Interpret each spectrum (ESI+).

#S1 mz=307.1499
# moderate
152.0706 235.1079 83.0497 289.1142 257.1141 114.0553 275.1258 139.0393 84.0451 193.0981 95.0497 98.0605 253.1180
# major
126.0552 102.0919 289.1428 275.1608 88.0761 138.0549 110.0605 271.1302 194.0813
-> Ion formula probably C12H23N2O7+. Elutes at 0.9 min.
Peaks: 83.0497 C5H7O+; 84.0451 C4H6NO+; 88.0761 C4H10NO+; 95.0497 C6H7O+; 98.0605 C5H8NO+; 102.0919 C5H12NO+; 110.0605 C6H8NO+; 114.0553 C5H8NO2+; 126.0552 C6H8NO2+; 138.0549 C7H8NO2+; 139.0393 C7H7O3+; 152.0706 C8H10NO2+; 193.0981 C10H13N2O2+; 194.0813 C10H12NO3+; 235.1079 C12H15N2O3+ (H8O4 lost); 257.1141 C11H17N2O5+ (CH6O2 lost); 271.1302 C12H19N2O5+ (2 H2O lost)

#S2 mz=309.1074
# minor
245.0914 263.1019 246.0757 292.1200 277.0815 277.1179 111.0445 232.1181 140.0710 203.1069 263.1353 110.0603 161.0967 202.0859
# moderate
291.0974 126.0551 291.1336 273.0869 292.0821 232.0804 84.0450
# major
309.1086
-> Ion C14H17N2O6+, likely [M+H]+ of C14H16N2O6; structure open. Elutes at 1.4 min.

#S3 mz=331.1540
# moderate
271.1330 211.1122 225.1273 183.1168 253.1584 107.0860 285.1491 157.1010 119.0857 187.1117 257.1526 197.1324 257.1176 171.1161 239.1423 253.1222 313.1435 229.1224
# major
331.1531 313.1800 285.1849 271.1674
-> Ion formula C19H23O5+; adduct and structure open. Elutes at 9.0 min.
Peaks: 107.0860 C8H11+; 119.0857 C9H11+; 183.1168 C14H15+; 187.1117 C13H15O+; 197.1324 C15H17+; 211.1122 C15H15O+; 225.1273 C16H17O+; 229.1224 C15H17O2+; 253.1222 C17H17O2+ (C2H6O3 lost); 257.1176 C16H17O3+ (C3H6O2 lost); 271.1330 C17H19O3+ (C2H4O2 lost); 285.1491 C18H21O3+ (CH2O2 lost); 313.1435 C19H21O4+ (H2O lost); 331.1531 precursor

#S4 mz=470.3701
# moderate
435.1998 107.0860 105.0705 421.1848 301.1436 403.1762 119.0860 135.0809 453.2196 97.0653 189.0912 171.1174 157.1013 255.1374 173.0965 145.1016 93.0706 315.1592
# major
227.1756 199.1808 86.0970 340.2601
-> Ion formula C24H48N5O4+; adduct and structure open. A better scan would help confirm this. Elutes at 9.4 min.
Peaks: 86.0970 C5H12N+; 93.0706 C7H9+; 97.0653 C6H9O+; 105.0705 C8H9+; 107.0860 C8H11+; 119.0860 C9H11+; 135.0809 C9H11O+; 145.1016 C11H13+; 171.1174 C13H15+; 189.0912 C12H13O2+; 199.1808 C11H23N2O+; 227.1756 C12H23N2O2+; 255.1374 C15H17N3O+•; 340.2601 C18H34N3O3+

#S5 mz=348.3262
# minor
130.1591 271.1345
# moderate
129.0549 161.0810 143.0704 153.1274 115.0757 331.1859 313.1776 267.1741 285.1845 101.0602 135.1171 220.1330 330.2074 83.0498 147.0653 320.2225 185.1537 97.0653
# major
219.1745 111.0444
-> Ion formula C23H42NO+; adduct and structure open. Elutes at 9.7 min.

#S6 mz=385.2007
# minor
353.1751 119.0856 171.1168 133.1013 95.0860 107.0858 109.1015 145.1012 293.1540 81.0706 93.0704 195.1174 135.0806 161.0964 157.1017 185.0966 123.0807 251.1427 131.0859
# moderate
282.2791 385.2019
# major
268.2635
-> Ion formula probably C23H29O5+. Some main peaks are unassigned, so the spectrum may be mixed. Elutes at 9.9 min.

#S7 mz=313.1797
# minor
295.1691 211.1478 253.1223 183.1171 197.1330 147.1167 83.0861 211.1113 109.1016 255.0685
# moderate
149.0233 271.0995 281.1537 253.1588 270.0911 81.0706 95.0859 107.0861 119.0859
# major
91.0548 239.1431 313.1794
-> Ion formula C20H25O3+; adduct and structure open. A better scan would help confirm this. Elutes at 10.5 min.
Peaks: 81.0706 C6H9+; 83.0861 C6H11+; 91.0548 C7H7+; 95.0859 C7H11+; 107.0861 C8H11+; 109.1016 C8H13+; 119.0859 C9H11+; 147.1167 C11H15+; 149.0233 C8H5O3+; 183.1171 C14H15+; 197.1330 C15H17+; 239.1431 C17H19O+ (C3H6O2 lost); 253.1223 C17H17O2+ (C3H8O lost); 253.1588 C18H21O+ (C2H4O2 lost); 281.1537 C19H21O2+ (CH4O lost); 313.1794 precursor

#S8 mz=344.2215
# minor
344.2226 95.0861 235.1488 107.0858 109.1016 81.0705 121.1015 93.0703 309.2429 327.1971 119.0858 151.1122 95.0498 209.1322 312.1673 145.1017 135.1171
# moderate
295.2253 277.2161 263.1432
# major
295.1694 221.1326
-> Ion C21H30NO3+, likely [M+NH4]+ of C21H26O3; structure open. Elutes at 10.6 min.
Peaks: 81.0705 C6H9+; 95.0861 C7H11+; 107.0858 C8H11+; 109.1016 C8H13+; 121.1015 C9H13+; 235.1488 C18H19+; 263.1432 C19H19O+ (C2H11NO2 lost); 277.2161 C18H29O2+ (C3HNO lost); 295.1694 C20H23O2+ (CH7NO lost); 344.2226 precursor

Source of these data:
Source given for the study: environmental samples
Acquired on: Q Exactive
Preparation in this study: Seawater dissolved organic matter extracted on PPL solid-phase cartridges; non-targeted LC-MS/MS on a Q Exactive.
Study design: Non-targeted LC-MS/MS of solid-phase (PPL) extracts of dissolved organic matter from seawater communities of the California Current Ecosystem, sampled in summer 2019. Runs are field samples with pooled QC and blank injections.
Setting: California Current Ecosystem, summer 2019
Extract: PPL solid-phase extraction
Material: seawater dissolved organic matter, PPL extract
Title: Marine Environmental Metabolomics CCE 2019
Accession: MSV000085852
